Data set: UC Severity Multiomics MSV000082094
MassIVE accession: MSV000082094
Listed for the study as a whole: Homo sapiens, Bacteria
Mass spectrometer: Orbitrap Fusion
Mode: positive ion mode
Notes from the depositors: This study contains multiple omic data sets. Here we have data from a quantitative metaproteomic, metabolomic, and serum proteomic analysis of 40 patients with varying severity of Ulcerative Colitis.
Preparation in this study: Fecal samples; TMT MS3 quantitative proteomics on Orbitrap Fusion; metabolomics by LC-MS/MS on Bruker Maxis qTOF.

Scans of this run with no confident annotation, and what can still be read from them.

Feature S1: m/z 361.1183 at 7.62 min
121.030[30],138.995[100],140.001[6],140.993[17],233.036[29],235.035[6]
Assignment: [M+H]+ of C20H21ClO4, probably Fenofibrate, CC(C)OC(=O)C(C)(C)Oc1ccc(C(=O)c2ccc(Cl)cc2)cc1.
Candidates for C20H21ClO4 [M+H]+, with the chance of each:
Fenofibrate, CC(C)OC(=O)C(C)(C)Oc1ccc(C(=O)c2ccc(Cl)cc2)cc1 (86%)
propyl 2-[4-(4-chlorobenzoyl)phenoxy]-2-methylpropanoate, CCCOC(=O)C(C)(C)Oc1ccc(C(=O)c2ccc(Cl)cc2)cc1 (6%)
other (8%)
Peak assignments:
233.036: C13H10ClO2+
138.995: C7H4ClO+
121.030: C7H5O2+

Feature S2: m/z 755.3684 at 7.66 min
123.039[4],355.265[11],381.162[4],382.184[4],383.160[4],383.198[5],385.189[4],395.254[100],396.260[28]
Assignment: Formula: undetermined. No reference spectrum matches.

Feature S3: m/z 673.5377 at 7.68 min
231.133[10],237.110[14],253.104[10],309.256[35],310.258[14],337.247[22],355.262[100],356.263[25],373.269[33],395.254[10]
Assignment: Tentative composition C42H73O6+.
Peak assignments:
373.269: C24H37O3+
355.262: C24H35O2+
309.256: C23H33+
253.104: C13H17O5+
237.110: C13H17O4+

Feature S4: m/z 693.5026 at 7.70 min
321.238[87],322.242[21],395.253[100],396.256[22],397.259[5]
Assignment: Tentative composition C42H70NaO6+.
Peak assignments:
321.238: C18H34NaO3+

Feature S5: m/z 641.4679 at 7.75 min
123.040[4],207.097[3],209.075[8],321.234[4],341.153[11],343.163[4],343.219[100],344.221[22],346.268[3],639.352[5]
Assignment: Tentative formulas, best first: C35H65N2O8+ 0.08. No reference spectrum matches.

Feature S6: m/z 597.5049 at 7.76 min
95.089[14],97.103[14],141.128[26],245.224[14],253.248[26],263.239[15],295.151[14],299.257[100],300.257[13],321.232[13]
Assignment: Tentative composition C36H69O6+.
Peak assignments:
299.257: C18H35O3+
263.239: C18H31O+
245.224: C18H29+
141.128: C9H17O+

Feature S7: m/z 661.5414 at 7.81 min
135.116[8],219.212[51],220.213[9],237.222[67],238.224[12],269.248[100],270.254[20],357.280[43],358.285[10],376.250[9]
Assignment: Formula: undetermined. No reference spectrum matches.

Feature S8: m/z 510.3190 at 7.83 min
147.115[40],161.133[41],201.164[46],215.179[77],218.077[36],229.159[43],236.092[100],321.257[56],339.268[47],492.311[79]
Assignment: Tentative composition C31H44NO5+.
Peak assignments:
492.311: C31H42NO4+ (H2O lost)
339.268: C24H35O+
321.257: C24H33+
236.092: C12H14NO4+
229.159: C16H21O+
215.179: C16H23+
201.164: C15H21+
161.133: C12H17+
147.115: C11H15+

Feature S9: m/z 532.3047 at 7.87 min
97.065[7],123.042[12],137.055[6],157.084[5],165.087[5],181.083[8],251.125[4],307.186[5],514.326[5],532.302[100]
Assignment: Tentative composition C31H43NNaO5+. This ion alone may not settle the call.
Peak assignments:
532.302: C31H43NNaO5+ (precursor)
307.186: C16H28NaO4+
181.083: C8H14NaO3+
165.087: C8H14NaO2+
123.042: C5H8NaO2+
97.065: C6H9O+

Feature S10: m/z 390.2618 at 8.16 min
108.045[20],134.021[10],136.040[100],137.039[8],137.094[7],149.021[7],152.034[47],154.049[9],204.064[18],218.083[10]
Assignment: Likely formula C23H35NO4 ([M+H]+, ion C23H36NO4+).
Peak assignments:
204.064: C11H10NO3+
154.049: C7H8NO3+
152.034: C7H6NO3+
149.021: C8H5O3+
137.094: C9H13O+
136.040: C7H6NO2+
108.045: C6H6NO+

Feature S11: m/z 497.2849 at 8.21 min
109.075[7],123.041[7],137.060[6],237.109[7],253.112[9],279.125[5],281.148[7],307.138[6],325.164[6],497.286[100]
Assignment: Tentative composition C28H42NaO6+. This ion alone may not settle the call.

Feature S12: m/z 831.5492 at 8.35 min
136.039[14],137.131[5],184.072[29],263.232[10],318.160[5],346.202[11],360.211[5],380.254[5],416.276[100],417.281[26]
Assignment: Likely formula C25H37NO4 ([2M+H]+, ion C50H75N2O8+). Class: Benzene and substituted derivatives. This ion alone may not settle the call.
Peak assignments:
346.202: C20H28NO4+
263.232: C13H31N2O3+
137.131: C10H17+
136.039: C7H6NO2+

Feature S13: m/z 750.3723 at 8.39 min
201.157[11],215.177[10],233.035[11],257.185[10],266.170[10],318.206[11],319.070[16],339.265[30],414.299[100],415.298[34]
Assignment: Tentative formulas, best first: C44H52N3O8+ 0.12. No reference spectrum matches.

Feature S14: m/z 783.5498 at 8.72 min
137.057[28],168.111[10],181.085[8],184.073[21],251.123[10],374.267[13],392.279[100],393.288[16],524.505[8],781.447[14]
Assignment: [2M+H]+ of C23H37NO4; a weak lead is 5-(hexadecanoylamino)-2-hydroxybenzoic acid, CCCCCCCCCCCCCCCC(=O)Nc1ccc(O)c(C(=O)O)c1 or something close to it. This ion alone may not settle the call.
Peak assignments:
393.288: C26H37N2O+
392.279: C23H38NO4+
374.267: C23H36NO3+
251.123: C9H19N2O6+
181.085: C10H13O3+

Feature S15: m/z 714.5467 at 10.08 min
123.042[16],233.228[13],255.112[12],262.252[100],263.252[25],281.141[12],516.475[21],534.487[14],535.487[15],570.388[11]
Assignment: A weak lead: HexCer 34:2;O3, C40H75NO9, [M+H]+.
Peak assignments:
535.487: C38H63O+
534.487: C34H64NO3+
516.475: C34H62NO2+
262.252: C18H32N+
233.228: C17H29+

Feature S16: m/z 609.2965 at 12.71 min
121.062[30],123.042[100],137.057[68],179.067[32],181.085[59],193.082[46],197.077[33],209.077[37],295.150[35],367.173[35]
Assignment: Tentative formulas, best first: C33H46NaO9+ 0.11. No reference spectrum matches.
